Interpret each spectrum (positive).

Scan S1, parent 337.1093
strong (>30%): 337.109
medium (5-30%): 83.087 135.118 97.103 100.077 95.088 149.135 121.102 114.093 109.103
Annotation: Tentative composition C18H18NaO5+. A better scan would help confirm this. Estimated probability 0.82. Eluted at 9.2 min.
Annotated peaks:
- 337.109: precursor
- 135.118: C10H15+
- 121.102: C9H13+
- 109.103: C8H13+
- 97.103: C7H13+
- 95.088: C7H11+
- 83.087: C6H11+

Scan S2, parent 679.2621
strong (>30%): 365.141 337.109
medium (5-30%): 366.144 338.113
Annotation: Candidate ion formulas, none certain: C31H44NaO15+, score 0.09. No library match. Eluted at 9.2 min.

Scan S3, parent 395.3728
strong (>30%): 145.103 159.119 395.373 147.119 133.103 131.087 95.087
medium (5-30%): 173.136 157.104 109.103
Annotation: C29H47+; most likely C29H50O2 as [M+H-2H2O]+. No structure assigned. Class: Steroids and steroid derivatives. Estimated probability 0.90. Eluted at 9.2 min.
Annotated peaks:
- 395.373: precursor
- 159.119: C12H15+
- 157.104: C12H13+
- 147.119: C11H15+
- 145.103: C11H13+
- 133.103: C10H13+
- 131.087: C10H11+
- 109.103: C8H13+
- 95.087: C7H11+

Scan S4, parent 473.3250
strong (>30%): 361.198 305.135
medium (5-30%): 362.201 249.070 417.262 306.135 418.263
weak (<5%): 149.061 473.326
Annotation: C29H46O3P+; most likely C29H45O3P as [M+H]+. No structure assigned. Class: Benzene and substituted derivatives. A better scan would help confirm this. Estimated probability 0.87. Eluted at 9.3 min.
Structure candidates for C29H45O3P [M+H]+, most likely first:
- CC(C)(C)c1ccc(OP(C)(=O)Oc2ccc(C(C)(C)C)cc2C(C)(C)C)c(C(C)(C)C)c1: 0.22
- bis(2,4-ditert-butylphenyl) methyl phosphite, COP(Oc1ccc(C(C)(C)C)cc1C(C)(C)C)Oc1ccc(C(C)(C)C)cc1C(C)(C)C: 0.12
- Cc1cc(C(C)(C)C)c(OP(O)Oc2ccc(C(C)(C)C)cc2C(C)(C)C)c(C(C)(C)C)c1: 0.10
- none of these: 0.56
Annotated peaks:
- 473.326: precursor
- 417.262: C25H38O3P+
- 361.198: C21H30O3P+
- 305.135: C17H22O3P+

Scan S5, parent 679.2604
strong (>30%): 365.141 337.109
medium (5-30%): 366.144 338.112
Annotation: Candidate ion formulas, none certain: C33H43O15+, score 0.32; C31H44NaO15+, score 0.11; C28H43N2O17+, score 0.09. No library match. Eluted at 9.3 min.

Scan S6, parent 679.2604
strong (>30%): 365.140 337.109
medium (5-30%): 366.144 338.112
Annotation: Candidate ion formulas, none certain: C33H43O15+, score 0.26; C40H39O10+, score 0.10. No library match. Eluted at 9.3 min.

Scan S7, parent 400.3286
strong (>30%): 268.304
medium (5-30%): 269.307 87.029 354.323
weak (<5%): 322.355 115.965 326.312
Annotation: C23H46NO2S+; most likely C23H45NO2S as [M+H]+. No structure assigned. Estimated probability 0.79. Eluted at 9.4 min.
Annotated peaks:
- 354.323: C22H44NS+
- 268.304: C18H38N+
- 87.029: C4H7S+

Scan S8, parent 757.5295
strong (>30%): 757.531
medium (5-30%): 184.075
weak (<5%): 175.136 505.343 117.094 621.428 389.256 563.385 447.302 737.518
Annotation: Tentative composition C42H75N2NaO6P+. This ion alone may not settle the call. Estimated probability 0.86. Eluted at 9.4 min.
Annotated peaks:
- 757.531: precursor
- 117.094: C6H13O2+

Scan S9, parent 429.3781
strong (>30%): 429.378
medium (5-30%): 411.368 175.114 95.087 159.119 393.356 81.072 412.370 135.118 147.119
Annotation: Tentatively CCC(CCC(C)C1CCC2C3C(=O)C=C4CC(O)CCC4(C)C3CCC12C)C(C)C or a related isomer (C29H48O2, [M+H]+). Class: Steroids and steroid derivatives. Estimated probability 0.51. Eluted at 9.4 min.
Structure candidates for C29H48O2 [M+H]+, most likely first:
- CCC(CCC(C)C1CCC2C3C(=O)C=C4CC(O)CCC4(C)C3CCC12C)C(C)C: 0.24
- 6alpha-hydroxystigmast-4-en-3-one, CCC(CCC(C)C1CCC2C3CC(O)C4=CC(=O)CCC4(C)C3CCC12C)C(C)C: 0.10
- CCC(CCC(C)C1CCC2C3C(C=O)=C4CC(O)CCC4(C)C3CCC12C)C(C)C: 0.05
- none of these: 0.61
Annotated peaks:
- 429.378: precursor
- 411.368: C29H47O+
- 393.356: C29H45+
- 175.114: C12H15O+
- 159.119: C12H15+
- 147.119: C11H15+
- 135.118: C10H15+
- 95.087: C7H11+
- 81.072: C6H9+

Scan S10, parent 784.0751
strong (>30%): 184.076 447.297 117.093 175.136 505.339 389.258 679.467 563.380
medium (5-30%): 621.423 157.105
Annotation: No confident formula. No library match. Eluted at 9.6 min.

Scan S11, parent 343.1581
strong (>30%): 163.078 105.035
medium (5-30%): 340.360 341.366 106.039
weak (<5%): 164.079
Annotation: Tentatively Di(propylene glycol) dibenzoate, CC(COCC(C)OC(=O)c1ccccc1)OC(=O)c1ccccc1 (C20H22O5, [M+H]+). Class: Benzene and substituted derivatives. Estimated probability 0.59. Eluted at 9.7 min.
Structure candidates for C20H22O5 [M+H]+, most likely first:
- Di(propylene glycol) dibenzoate, CC(COCC(C)OC(=O)c1ccccc1)OC(=O)c1ccccc1: 0.59
- 2-(2-benzoyloxypropoxy)propyl benzoate, CC(COC(=O)c1ccccc1)OCC(C)OC(=O)c1ccccc1: 0.11
- 3-(3-benzoyloxypropoxy)propyl benzoate, O=C(OCCCOCCCOC(=O)c1ccccc1)c1ccccc1: 0.10
- 2-(1-benzoyloxypropan-2-yloxy)propyl benzoate, CC(COC(=O)c1ccccc1)OC(C)COC(=O)c1ccccc1: 0.09
- none of these: 0.11
Annotated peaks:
- 163.078: C10H11O2+
- 105.035: C7H5O+

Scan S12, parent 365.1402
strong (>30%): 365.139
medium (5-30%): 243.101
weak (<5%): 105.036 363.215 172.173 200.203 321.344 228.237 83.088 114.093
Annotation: Tentative composition C20H22NaO5+. A better scan would help confirm this. Estimated probability 0.88. Eluted at 9.8 min.
Annotated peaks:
- 365.139: precursor
- 105.036: C7H5O+
- 83.088: C6H11+

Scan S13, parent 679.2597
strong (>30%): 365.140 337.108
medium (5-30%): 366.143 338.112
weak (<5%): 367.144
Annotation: Candidate ion formulas, none certain: C33H43O15+, score 0.26; C31H44NaO15+, score 0.10. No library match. Eluted at 9.9 min.

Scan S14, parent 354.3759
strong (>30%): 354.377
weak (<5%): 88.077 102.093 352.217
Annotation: C23H48NO+; most likely C23H47NO as [M+H]+. No structure assigned. Class: Fatty Acyls. A better scan would help confirm this. Estimated probability 0.92. Eluted at 10.1 min.
Structure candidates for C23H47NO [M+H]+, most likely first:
- N-undecyldodecanamide, CCCCCCCCCCCNC(=O)CCCCCCCCCCC: 0.06
- N-methyldocosanamide, CCCCCCCCCCCCCCCCCCCCCC(=O)NC: 0.05
- none of these: 0.89
Annotated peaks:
- 354.377: precursor
- 102.093: C5H12NO+
- 88.077: C4H10NO+

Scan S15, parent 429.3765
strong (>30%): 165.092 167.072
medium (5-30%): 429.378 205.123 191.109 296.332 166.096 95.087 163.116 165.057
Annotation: Tentative composition C29H49O2+. Estimated probability 0.58. Eluted at 10.1 min.
Structure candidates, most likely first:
- Cc1c(C)c2c(c(C)c1O)C=CC(C)(CCCC(C)CCCC(C)CCCC(C)C)O2 as [M+H]+: 0.30
- Tocopherylquinone, CC1=C(C)C(=O)C(CCC(C)(O)CCCC(C)CCCC(C)CCCC(C)C)=C(C)C1=O as [M+H-H2O]+: 0.07
- none of these: 0.63
Annotated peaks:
- 429.378: precursor
- 205.123: C13H17O2+
- 191.109: C12H15O2+
- 165.092: C10H13O2+
- 95.087: C7H11+

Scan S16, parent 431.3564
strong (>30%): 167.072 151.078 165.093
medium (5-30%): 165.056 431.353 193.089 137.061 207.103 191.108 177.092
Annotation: C28H47O3+; most likely C28H46O3 as [M+H]+. No structure assigned. Estimated probability 0.71. Eluted at 10.1 min.
Structure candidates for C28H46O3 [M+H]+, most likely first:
- CC1=C(C)C2=C(CCC(C)(CCCC(C)CCCC(C)CCCC(C)C)O2)C(=O)C1=O: 0.11
- CC(=CCC1=C(O)C(C)=C(C)C(=O)C1=O)CCCC(C)CCCC(C)CCCC(C)C: 0.06
- Cc1c(O)cc2c(c1C)OC(C)(CCCC(C)CCCC(C)CCCC(C)C)CC2=O: 0.05
- Cc1c(O)cc2c(c1C=O)OC(C)(CCCC(C)CCCC(C)CCCC(C)C)CC2: 0.03
- none of these: 0.75
Annotated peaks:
- 431.353: precursor
- 207.103: C12H15O3+
- 193.089: C11H13O3+
- 191.108: C12H15O2+
- 177.092: C11H13O2+
- 167.072: C9H11O3+
- 165.093: C10H13O2+
- 165.056: C9H9O3+
- 151.078: C9H11O2+
- 137.061: C8H9O2+

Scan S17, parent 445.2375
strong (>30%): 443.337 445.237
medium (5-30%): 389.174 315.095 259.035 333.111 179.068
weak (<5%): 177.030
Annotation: Tentative composition C20H39NaO7P+. Some main peaks are unassigned, so the spectrum may be mixed. Eluted at 10.1 min.

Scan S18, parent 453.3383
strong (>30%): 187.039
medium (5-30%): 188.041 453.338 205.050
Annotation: Tentative composition C28H46NaO3+. Estimated probability 0.58. Eluted at 10.1 min.
Structure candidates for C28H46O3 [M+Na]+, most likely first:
- Cc1c(O)cc2c(c1C=O)OC(C)(CCCC(C)CCCC(C)CCCC(C)C)CC2: 0.11
- Cc1cc(O)c(C=O)c2c1OC(C)(CCCC(C)CCCC(C)CCCC(C)C)CC2: 0.10
- CC(=O)c1c(O)ccc2c1OC(C)(CCCC(C)CCCC(C)CCCC(C)C)CC2: 0.06
- CC(=O)c1cc2c(cc1O)OC(C)(CCCC(C)CCCC(C)CCCC(C)C)CC2: 0.04
- none of these: 0.69

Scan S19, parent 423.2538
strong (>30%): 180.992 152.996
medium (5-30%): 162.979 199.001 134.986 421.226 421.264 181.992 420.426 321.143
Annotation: C20H40O7P+; most likely C20H39O7P as [M+H]+. No structure assigned. A better scan would help confirm this. Estimated probability 0.86. Eluted at 10.2 min.
Structure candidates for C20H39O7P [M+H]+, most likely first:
- dibutyl 2-dibutoxyphosphorylbutanedioate, CCCCOC(=O)CC(C(=O)OCCCC)P(=O)(OCCCC)OCCCC: 0.30
- (1,4-dioctoxy-1,4-dioxobutan-2-yl)phosphonic acid, CCCCCCCCOC(=O)CC(C(=O)OCCCCCCCC)P(=O)(O)O: 0.11
- none of these: 0.59
Annotated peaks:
- 199.001: C4H8O7P+
- 180.992: C4H6O6P+
- 162.979: C4H4O5P+
- 152.996: C3H6O5P+
- 134.986: C3H4O4P+

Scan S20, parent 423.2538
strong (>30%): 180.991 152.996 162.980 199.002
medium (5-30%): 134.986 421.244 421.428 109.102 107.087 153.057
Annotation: C20H40O7P+; most likely C20H39O7P as [M+H]+. No structure assigned. A better scan would help confirm this. Estimated probability 0.86. Eluted at 10.2 min.
Structure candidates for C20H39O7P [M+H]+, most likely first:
- dibutyl 2-dibutoxyphosphorylbutanedioate, CCCCOC(=O)CC(C(=O)OCCCC)P(=O)(OCCCC)OCCCC: 0.30
- (1,4-dioctoxy-1,4-dioxobutan-2-yl)phosphonic acid, CCCCCCCCOC(=O)CC(C(=O)OCCCCCCCC)P(=O)(O)O: 0.11
- none of these: 0.59
Annotated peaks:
- 180.991: C4H6O6P+
- 162.980: C4H4O5P+
- 153.057: C8H9O3+
- 152.996: C3H6O5P+
- 134.986: C3H4O4P+
- 109.102: C8H13+
- 107.087: C8H11+

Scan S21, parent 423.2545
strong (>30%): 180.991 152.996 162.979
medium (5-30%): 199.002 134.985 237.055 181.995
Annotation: C20H40O7P+; most likely C20H39O7P as [M+H]+. No structure assigned. A better scan would help confirm this. Estimated probability 0.81. Eluted at 10.5 min.
Structure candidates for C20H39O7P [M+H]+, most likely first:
- dibutyl 2-dibutoxyphosphorylbutanedioate, CCCCOC(=O)CC(C(=O)OCCCC)P(=O)(OCCCC)OCCCC: 0.26
- (1,4-dioctoxy-1,4-dioxobutan-2-yl)phosphonic acid, CCCCCCCCOC(=O)CC(C(=O)OCCCCCCCC)P(=O)(O)O: 0.10
- none of these: 0.64
Annotated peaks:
- 237.055: C8H14O6P+
- 180.991: C4H6O6P+
- 162.979: C4H4O5P+
- 152.996: C3H6O5P+
- 134.985: C3H4O4P+

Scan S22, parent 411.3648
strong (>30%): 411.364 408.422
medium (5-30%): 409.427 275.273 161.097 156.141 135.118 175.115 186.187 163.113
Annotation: C29H47O+; most likely C29H46O as [M+H]+. No structure assigned. Class: Steroids and steroid derivatives. A better scan would help confirm this. Estimated probability 0.76. Eluted at 10.6 min.
Structure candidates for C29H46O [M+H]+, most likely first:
- Stigmasta-4,6-dien-3-one, CCC(CCC(C)C1CCC2C3C=CC4=CC(=O)CCC4(C)C3CCC12C)C(C)C: 0.35
- Stigmasta-3,5-dien-7-one, CCC(CCC(C)C1CCC2C3C(=O)C=C4C=CCCC4(C)C3CCC12C)C(C)C: 0.06
- none of these: 0.59
Annotated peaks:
- 411.364: precursor
- 275.273: C20H35+
- 175.115: C12H15O+
- 163.113: C11H15O+
- 161.097: C11H13O+
- 135.118: C10H15+

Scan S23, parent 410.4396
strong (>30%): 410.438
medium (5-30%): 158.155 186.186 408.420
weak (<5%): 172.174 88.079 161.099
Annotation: C27H56NO+; most likely C27H55NO as [M+H]+. No structure assigned. Estimated probability 0.74. Eluted at 10.6 min.
Structure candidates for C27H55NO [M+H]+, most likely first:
- N-octadecylnonanamide, CCCCCCCCCCCCCCCCCCNC(=O)CCCCCCCC: 0.28
- CCCCCCCCCCCCCCCCCCCCCCCCC(=O)N(C)C (in silico): 0.03
- none of these: 0.69
Annotated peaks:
- 410.438: precursor
- 186.186: C11H24NO+
- 158.155: C9H20NO+

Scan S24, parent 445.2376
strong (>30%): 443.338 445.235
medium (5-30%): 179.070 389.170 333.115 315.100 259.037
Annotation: Tentative composition C20H39NaO7P+. Some main peaks are unassigned, so the spectrum may be mixed. Eluted at 10.6 min.

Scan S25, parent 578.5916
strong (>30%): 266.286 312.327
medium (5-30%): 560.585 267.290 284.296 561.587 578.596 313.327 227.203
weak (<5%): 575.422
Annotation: C38H76NO2+; most likely C38H75NO2 as [M+H]+. No structure assigned. Estimated probability 0.70. Eluted at 10.7 min.
Structure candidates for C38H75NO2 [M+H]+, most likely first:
- N-[(E,2S,3R)-3-hydroxyoctadec-4-en-2-yl]icosanamide, CCCCCCCCCCCCCC=CC(O)C(C)NC(=O)CCCCCCCCCCCCCCCCCCC: 0.22
- none of these: 0.78
Annotated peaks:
- 578.596: precursor
- 560.585: C38H74NO+
- 312.327: C20H42NO+
- 284.296: C18H38NO+
- 266.286: C18H36N+
- 227.203: C14H27O2+

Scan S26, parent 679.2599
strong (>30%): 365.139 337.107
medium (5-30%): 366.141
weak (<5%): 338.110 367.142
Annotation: Candidate ion formulas, none certain: C33H43O15+, score 0.27; C28H43N2O17+, score 0.10. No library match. Eluted at 10.7 min.

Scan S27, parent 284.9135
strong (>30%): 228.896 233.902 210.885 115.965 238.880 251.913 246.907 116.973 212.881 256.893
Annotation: Likely inorganic or metal-containing ion. Estimated probability 0.80. Eluted at 10.8 min.

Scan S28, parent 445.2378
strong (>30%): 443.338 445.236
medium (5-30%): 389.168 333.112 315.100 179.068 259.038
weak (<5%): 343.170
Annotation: Tentative composition C20H39NaO7P+. Eluted at 10.8 min.

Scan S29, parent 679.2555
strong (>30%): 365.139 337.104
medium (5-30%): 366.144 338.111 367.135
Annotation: Candidate ion formulas, none certain: C40H39O10+, score 0.16. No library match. Eluted at 10.8 min.

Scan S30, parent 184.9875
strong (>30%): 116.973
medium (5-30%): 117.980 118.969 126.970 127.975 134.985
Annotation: Likely inorganic or metal-containing ion. Estimated probability 0.80. Eluted at 10.9 min.

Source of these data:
Species: Homo sapiens
Mass spectrometer: maXis
Preparation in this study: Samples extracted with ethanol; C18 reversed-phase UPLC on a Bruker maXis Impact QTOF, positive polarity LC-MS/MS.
Method: C18 RP-UPLC maXis Impact positive mode
Clinical group: healthy late preterm infant
Material: feces
Repository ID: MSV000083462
